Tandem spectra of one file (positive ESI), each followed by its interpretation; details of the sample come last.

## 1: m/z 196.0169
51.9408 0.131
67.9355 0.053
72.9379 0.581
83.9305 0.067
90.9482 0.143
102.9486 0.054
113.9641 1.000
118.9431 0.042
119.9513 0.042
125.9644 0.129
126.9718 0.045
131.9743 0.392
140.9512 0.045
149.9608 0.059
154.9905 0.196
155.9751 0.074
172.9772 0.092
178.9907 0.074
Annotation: Reads as inorganic or metal-containing ion. Estimated probability 0.80. tR 666 s.

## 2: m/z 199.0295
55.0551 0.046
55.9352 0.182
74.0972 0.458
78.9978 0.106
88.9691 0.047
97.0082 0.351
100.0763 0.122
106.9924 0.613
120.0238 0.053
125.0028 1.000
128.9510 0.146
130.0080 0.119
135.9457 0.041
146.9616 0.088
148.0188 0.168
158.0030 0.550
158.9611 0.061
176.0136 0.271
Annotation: Unknown. tR 667 s.

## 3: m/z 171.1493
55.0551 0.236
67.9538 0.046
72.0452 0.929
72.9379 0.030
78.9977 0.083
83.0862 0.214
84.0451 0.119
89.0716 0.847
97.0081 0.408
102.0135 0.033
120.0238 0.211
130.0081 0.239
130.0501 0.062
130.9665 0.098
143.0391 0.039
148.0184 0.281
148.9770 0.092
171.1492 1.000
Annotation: C9H19N2O+; most likely C9H18N2O as [M+H]+. No structure assigned. Estimated probability 0.79. tR 667 s.
Peak formulas, by exact mass: 171.1492 precursor; 89.0716 C3H9N2O+ (loss of C6H10); 84.0451 C4H6NO+ (loss of C5H13N); 83.0862 C6H11+ (loss of C3H8N2O); 72.0452 C3H6NO+ (loss of C6H13N); 55.0551 C4H7+ (loss of C5H12N2O)
Ranked candidates for C9H18N2O [M+H]+: 3-Cyclohexyl-1,1-dimethylurea, CN(C)C(=O)NC1CCCCC1 0.43; something else 0.57

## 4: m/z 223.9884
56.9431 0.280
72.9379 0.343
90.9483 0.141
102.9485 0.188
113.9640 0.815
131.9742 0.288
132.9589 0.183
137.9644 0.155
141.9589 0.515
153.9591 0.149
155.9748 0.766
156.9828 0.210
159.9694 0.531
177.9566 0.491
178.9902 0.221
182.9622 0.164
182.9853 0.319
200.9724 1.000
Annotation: Reads as inorganic or metal-containing ion. Estimated probability 0.80. tR 668 s.

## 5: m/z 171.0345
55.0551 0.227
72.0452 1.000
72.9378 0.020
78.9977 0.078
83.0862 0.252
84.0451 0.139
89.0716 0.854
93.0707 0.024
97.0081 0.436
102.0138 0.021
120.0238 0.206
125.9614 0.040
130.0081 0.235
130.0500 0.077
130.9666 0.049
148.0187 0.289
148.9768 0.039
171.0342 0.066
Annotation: Fragments with one fitting formula: 84.0451 C4H6NO+, 55.0551 C4H7+. tR 669 s.

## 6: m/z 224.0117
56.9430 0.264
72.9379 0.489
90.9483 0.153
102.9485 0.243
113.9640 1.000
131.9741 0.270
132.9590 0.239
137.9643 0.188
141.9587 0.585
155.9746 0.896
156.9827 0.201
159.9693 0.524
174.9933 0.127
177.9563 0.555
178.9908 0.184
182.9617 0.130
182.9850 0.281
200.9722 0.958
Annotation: Reads as inorganic or metal-containing ion. Estimated probability 0.80. tR 670 s.

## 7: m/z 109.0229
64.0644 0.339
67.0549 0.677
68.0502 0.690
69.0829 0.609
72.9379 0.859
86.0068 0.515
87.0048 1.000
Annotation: Reads as inorganic or metal-containing ion. A better scan would help confirm this. Estimated probability 0.78. tR 671 s.

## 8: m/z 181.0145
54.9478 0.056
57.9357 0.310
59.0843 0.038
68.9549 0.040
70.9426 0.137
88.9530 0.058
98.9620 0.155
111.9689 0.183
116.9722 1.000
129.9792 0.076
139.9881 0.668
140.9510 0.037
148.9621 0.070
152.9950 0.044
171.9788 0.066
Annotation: Reads as inorganic or metal-containing ion. Estimated probability 0.80. tR 671 s.

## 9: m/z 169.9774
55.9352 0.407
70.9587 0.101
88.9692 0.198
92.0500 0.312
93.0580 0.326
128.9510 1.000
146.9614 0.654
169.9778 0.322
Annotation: Reads as inorganic or metal-containing ion. Estimated probability 0.80. tR 671 s.

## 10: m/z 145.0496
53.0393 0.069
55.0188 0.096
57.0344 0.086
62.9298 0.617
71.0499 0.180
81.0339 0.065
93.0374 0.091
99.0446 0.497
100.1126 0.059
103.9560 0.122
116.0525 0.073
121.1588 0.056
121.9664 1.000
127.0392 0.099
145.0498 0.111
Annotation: Ion formula C6H9O4+; adduct and structure open. Much of the strong signal is not assigned to this ion. tR 671 s.

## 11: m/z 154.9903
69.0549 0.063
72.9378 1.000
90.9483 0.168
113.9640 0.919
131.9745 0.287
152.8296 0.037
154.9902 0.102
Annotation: Reads as inorganic or metal-containing ion. Estimated probability 0.80. tR 672 s.

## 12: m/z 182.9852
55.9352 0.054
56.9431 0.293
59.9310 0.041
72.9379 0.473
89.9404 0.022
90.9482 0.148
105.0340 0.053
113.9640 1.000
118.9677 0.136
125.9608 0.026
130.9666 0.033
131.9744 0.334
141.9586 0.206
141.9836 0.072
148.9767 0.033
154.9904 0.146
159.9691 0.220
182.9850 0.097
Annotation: Reads as inorganic or metal-containing ion. Estimated probability 0.80. tR 672 s.

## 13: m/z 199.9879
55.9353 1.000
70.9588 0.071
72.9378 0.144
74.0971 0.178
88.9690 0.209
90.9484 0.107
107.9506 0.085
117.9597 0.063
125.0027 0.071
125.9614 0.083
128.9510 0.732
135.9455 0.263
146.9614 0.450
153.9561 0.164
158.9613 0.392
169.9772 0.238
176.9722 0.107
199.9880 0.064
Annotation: Reads as inorganic or metal-containing ion. Estimated probability 0.80. tR 672 s.

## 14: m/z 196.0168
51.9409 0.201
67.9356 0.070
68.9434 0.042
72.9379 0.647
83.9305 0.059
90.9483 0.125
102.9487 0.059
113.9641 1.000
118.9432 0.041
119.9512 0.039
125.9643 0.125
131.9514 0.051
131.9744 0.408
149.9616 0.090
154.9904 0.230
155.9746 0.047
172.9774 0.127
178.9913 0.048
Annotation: Reads as inorganic or metal-containing ion. Estimated probability 0.80. tR 673 s.

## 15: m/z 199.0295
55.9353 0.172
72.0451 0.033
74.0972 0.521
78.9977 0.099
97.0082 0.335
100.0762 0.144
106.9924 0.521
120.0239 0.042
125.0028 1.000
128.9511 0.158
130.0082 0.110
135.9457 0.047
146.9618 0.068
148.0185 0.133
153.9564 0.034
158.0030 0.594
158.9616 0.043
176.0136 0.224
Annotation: No confident match or formula. tR 673 s.

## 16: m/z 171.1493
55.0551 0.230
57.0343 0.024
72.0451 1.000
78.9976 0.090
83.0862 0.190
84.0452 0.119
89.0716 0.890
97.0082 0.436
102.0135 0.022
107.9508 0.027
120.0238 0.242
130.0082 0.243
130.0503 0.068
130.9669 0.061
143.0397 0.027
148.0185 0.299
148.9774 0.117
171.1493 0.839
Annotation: C9H19N2O+; most likely C9H18N2O as [M+H]+. No structure assigned. Estimated probability 0.79. tR 673 s.
Peak formulas, by exact mass: 171.1493 precursor; 89.0716 C3H9N2O+ (loss of C6H10); 84.0452 C4H6NO+ (loss of C5H13N); 83.0862 C6H11+ (loss of C3H8N2O); 72.0451 C3H6NO+ (loss of C6H13N); 55.0551 C4H7+ (loss of C5H12N2O)
Ranked candidates for C9H18N2O [M+H]+: 3-Cyclohexyl-1,1-dimethylurea, CN(C)C(=O)NC1CCCCC1 0.43; something else 0.57

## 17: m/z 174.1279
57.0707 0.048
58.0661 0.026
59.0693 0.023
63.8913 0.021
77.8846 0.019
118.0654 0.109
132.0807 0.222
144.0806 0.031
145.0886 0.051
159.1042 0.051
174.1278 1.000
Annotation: Likely 2,2,4-Trimethyl-1,2-dihydroquinoline, CC1=CC(C)(C)Nc2ccccc21 (C12H15N, [M+H]+). Estimated probability 0.81. tR 673 s.
Peak formulas, by exact mass: 174.1278 precursor; 159.1042 C11H13N+•; 145.0886 C10H11N+•; 144.0806 C10H10N+ (loss of C2H6); 132.0807 C9H10N+ (loss of C3H6); 118.0654 C8H8N+ (loss of C4H8); 58.0661 C3H8N+ (loss of C9H8); 57.0707 C4H9+ (loss of C8H7N)
Ranked candidates for C12H15N [M+H]+: 2,2,4-Trimethyl-1,2-dihydroquinoline, CC1=CC(C)(C)Nc2ccccc21 0.81; something else 0.19

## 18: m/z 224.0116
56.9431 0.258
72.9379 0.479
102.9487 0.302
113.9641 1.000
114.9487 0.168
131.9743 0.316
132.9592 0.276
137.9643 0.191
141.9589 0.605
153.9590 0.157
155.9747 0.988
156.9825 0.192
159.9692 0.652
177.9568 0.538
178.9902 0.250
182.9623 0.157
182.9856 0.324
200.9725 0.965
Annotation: Reads as inorganic or metal-containing ion. Estimated probability 0.80. tR 676 s.

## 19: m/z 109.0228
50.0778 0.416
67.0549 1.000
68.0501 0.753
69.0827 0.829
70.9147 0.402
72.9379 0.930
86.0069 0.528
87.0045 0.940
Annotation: Reads as inorganic or metal-containing ion. A better scan would help confirm this. Estimated probability 0.78. tR 677 s.

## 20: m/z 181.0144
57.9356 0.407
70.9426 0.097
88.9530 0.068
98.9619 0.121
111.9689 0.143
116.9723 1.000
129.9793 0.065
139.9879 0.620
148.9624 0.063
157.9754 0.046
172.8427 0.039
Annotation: Reads as inorganic or metal-containing ion. Estimated probability 0.80. tR 677 s.

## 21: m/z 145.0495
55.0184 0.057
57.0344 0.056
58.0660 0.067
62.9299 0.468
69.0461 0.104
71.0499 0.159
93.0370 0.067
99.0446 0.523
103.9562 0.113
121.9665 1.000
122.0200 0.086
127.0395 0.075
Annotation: Ion formula C6H9O4+; adduct and structure open. Much of the strong signal is not assigned to this ion. tR 677 s.

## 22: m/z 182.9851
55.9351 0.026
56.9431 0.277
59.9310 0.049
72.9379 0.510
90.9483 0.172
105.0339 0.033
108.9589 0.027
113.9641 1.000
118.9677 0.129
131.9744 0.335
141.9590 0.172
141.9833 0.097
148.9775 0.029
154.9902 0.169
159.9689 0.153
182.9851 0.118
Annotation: Reads as inorganic or metal-containing ion. Estimated probability 0.80. tR 678 s.

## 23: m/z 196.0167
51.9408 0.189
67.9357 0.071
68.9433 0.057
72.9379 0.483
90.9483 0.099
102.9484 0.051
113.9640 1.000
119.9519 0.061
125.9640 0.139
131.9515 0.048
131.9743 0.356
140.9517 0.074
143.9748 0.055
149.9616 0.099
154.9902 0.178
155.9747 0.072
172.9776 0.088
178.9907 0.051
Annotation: Reads as inorganic or metal-containing ion. Estimated probability 0.80. tR 679 s.

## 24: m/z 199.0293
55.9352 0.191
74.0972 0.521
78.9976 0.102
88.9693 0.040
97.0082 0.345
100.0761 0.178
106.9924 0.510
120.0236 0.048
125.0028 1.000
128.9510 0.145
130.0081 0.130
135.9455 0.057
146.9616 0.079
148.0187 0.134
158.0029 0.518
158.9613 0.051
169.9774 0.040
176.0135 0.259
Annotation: No annotation. tR 679 s.

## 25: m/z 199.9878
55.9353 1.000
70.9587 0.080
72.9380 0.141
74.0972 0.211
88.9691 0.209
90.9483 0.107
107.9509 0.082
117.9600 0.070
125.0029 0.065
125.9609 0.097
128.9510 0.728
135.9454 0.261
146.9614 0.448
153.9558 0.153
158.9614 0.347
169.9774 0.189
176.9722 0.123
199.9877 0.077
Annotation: Reads as inorganic or metal-containing ion. Estimated probability 0.80. tR 679 s.

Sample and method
Sample origin: Mus musculus domesticus
Acquired on: Q Exactive
Material: serum
Project: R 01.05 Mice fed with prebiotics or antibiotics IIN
